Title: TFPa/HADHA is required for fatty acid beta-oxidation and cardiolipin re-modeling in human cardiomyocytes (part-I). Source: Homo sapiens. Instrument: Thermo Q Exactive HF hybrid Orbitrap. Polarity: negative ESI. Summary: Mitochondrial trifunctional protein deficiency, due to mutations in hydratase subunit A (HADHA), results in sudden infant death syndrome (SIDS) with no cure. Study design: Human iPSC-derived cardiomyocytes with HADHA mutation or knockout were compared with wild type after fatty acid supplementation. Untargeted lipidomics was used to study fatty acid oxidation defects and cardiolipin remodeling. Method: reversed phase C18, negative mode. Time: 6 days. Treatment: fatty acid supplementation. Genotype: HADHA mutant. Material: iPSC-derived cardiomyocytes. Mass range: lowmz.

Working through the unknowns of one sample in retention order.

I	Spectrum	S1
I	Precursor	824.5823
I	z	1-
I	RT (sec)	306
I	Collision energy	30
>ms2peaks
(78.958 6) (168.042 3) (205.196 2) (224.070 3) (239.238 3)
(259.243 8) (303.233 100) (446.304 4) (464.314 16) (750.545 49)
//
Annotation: A weak lead: PC O-36:5, C44H80NO7P, [M+CH3COO]-. Estimated probability 0.57.
Peak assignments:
- 259.243 = C19H31-
- 303.233 = C20H31O2-
- 446.304 = C23H45NO5P-
- 464.314 = C23H47NO6P-
- 750.545 = C43H77NO7P- (C3H6O2 lost)

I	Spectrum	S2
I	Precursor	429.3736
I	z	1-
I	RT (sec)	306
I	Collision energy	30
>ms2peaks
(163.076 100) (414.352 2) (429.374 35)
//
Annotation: [M-H]- of C29H50O2; probably alpha-Tocopherol, Cc1c(C)c2c(c(C)c1O)CCC(C)(CCCC(C)CCCC(C)CCCC(C)C)O2 or a near isomer. Class: Prenol lipids. A better scan would help confirm this. Estimated probability 0.76.
Peak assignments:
- 163.076 = C10H11O2-
- 429.374 = C29H49O2- precursor
Ranked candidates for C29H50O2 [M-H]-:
- 28% alpha-Tocopherol, Cc1c(C)c2c(c(C)c1O)CCC(C)(CCCC(C)CCCC(C)CCCC(C)C)O2
- 10% Cc1c(C)c2c(c(C)c1O)CCC(C)(CCCC(C)CC(C)CCCCCC(C)C)O2
- 5% CCC(CCCC(C)CCCC(C)C)CCC1(C)CCc2c(C)c(O)c(C)c(C)c2O1
- 5% CCCCCCC(C)CCCC(C)CCCC1(C)CCc2c(C)c(O)c(C)c(C)c2O1
- 4% CCc1c(O)cc(C)c2c1CCC(C)(CCCC(C)CCCC(C)CCCC(C)C)O2
- 48% something else

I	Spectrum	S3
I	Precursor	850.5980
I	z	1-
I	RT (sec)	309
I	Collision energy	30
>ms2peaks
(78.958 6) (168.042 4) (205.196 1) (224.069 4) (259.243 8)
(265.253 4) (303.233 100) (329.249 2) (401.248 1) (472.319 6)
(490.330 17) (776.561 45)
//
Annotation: A weak lead: PC O-38:6, C46H82NO7P, [M+CH3COO]-. Estimated probability 0.58.
Peak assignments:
- 259.243 = C19H31-
- 303.233 = C20H31O2-
- 472.319 = C25H47NO5P-
- 490.330 = C25H49NO6P-
- 776.561 = C45H79NO7P- (C3H6O2 lost)

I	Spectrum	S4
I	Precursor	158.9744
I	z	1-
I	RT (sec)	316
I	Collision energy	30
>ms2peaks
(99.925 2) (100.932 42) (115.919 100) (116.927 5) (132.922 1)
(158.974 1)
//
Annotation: Likely inorganic or metal-containing ion. Estimated probability 0.80.

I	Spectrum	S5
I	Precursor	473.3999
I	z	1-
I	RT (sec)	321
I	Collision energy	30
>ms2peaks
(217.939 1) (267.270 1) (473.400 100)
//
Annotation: Ion formula C31H53O3-; adduct and structure open. A better scan would help confirm this. Estimated probability 0.95.
Peak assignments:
- 267.270 = C18H35O-
- 473.400 = C31H53O3- precursor

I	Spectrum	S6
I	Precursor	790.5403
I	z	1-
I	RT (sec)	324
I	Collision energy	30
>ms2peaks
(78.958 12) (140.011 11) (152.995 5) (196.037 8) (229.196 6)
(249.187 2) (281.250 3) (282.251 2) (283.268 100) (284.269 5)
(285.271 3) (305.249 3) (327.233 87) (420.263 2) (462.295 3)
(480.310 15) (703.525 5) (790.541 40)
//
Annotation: Ion formula C45H77NO8P-; adduct and structure open. Class: Glycerophospholipids. Estimated probability 1.00.
Peak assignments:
- 140.011 = C2H7NO4P-
- 152.995 = C3H6O5P-
- 196.037 = C5H11NO5P-
- 229.196 = C17H25-
- 327.233 = C22H31O2-
- 480.310 = C23H47NO7P-
- 790.541 = C45H77NO8P- precursor

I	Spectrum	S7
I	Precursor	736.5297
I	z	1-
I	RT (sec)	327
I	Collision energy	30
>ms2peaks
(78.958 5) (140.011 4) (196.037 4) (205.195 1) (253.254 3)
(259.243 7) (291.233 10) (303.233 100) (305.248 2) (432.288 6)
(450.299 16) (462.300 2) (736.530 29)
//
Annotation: Tentative composition C42H75NO7P-.
Peak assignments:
- 196.037 = C5H11NO5P-
- 259.243 = C19H31-
- 291.233 = C19H31O2-
- 303.233 = C20H31O2-
- 432.288 = C22H43NO5P-
- 450.299 = C22H45NO6P-
- 736.530 = C42H75NO7P- precursor

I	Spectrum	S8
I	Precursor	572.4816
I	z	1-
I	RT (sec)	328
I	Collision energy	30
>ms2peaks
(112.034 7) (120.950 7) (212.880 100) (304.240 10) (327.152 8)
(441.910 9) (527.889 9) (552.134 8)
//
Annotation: Ion formula C34H67ClNO3-; adduct and structure open. This ion alone may not settle the call. Much of the strong signal is not assigned to this ion.

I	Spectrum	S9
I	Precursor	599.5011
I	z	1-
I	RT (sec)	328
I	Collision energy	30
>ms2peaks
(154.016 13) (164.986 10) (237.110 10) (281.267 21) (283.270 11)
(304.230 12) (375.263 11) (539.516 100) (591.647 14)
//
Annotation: Likely inorganic or metal-containing ion. A better scan would help confirm this. Estimated probability 0.78.

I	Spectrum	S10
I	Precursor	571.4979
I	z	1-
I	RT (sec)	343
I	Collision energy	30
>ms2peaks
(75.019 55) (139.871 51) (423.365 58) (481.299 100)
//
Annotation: Tentative composition C34H68ClN2O2-. This ion alone may not settle the call. Much of the strong signal is not assigned to this ion.

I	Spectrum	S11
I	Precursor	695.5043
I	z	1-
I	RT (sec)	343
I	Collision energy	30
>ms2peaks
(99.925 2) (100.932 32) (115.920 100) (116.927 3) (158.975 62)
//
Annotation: Likely inorganic or metal-containing ion. Estimated probability 0.80.

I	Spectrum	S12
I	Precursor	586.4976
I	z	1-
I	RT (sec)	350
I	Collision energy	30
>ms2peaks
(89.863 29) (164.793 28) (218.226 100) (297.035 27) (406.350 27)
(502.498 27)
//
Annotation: Ion formula C35H69ClNO3-; adduct and structure open. This ion alone may not settle the call. Much of the strong signal is not assigned to this ion.

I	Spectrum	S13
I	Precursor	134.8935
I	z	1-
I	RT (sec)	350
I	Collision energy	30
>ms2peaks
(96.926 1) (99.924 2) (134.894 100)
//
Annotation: Likely inorganic or metal-containing ion. A better scan would help confirm this. Estimated probability 0.78.

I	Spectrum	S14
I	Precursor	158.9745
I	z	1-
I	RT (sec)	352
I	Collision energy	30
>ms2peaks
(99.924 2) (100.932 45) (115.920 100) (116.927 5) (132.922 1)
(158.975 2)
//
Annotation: Likely inorganic or metal-containing ion. Estimated probability 0.80.

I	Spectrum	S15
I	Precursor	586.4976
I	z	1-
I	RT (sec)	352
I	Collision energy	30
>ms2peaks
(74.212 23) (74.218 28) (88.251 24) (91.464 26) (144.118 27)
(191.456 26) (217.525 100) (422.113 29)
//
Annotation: Ion formula C35H69ClNO3-; adduct and structure open. This ion alone may not settle the call. Much of the strong signal is not assigned to this ion.

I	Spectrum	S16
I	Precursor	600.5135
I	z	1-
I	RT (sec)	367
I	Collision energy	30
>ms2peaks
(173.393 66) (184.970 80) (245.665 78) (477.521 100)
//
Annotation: Ion formula C36H71ClNO3-; adduct and structure open. This ion alone may not settle the call. Much of the strong signal is not assigned to this ion.

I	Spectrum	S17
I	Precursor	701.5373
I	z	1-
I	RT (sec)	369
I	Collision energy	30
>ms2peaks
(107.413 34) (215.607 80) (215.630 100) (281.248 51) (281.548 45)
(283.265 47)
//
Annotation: Tentative composition C43H73O7-. A better scan would help confirm this. Much of the strong signal is not assigned to this ion.

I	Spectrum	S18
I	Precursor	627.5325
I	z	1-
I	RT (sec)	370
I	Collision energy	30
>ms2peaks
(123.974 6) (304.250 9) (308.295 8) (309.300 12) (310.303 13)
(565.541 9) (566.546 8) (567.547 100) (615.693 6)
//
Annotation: Likely inorganic or metal-containing ion. Estimated probability 0.80.

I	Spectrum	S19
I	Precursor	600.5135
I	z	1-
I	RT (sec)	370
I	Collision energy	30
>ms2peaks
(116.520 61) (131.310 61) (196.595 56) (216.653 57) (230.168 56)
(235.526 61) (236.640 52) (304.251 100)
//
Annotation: Ion formula C36H71ClNO3-; adduct and structure open. This ion alone may not settle the call. Much of the strong signal is not assigned to this ion.

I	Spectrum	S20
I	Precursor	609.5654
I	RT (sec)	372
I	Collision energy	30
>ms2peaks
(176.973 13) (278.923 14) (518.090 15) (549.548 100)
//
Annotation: Tentative composition C38H74NO4-. The selected precursor is its M+1 isotope peak. Estimated probability 0.87.

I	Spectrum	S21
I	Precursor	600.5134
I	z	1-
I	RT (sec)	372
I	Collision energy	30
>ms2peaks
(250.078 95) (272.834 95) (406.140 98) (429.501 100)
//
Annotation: Tentative composition C36H71ClNO3-. This ion alone may not settle the call.

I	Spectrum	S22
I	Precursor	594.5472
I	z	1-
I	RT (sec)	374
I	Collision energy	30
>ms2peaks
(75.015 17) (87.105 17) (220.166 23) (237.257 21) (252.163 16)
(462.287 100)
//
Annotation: Tentative composition C37H72NO4-. A better scan would help confirm this.

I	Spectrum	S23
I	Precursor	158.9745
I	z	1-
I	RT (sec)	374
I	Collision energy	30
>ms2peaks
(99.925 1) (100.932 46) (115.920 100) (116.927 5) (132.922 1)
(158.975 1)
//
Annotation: Likely inorganic or metal-containing ion. Estimated probability 0.80.

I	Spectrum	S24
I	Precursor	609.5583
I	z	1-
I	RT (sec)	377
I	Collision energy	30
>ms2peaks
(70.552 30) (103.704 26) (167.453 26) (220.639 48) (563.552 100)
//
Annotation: Ion formula C37H73N2O4-; adduct and structure open. A better scan would help confirm this. Much of the strong signal is not assigned to this ion.

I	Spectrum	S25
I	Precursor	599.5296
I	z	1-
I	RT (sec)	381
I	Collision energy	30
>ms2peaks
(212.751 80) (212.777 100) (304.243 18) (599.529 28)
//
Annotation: Ion formula C36H72ClN2O2-; adduct and structure open. This ion alone may not settle the call. Much of the strong signal is not assigned to this ion.
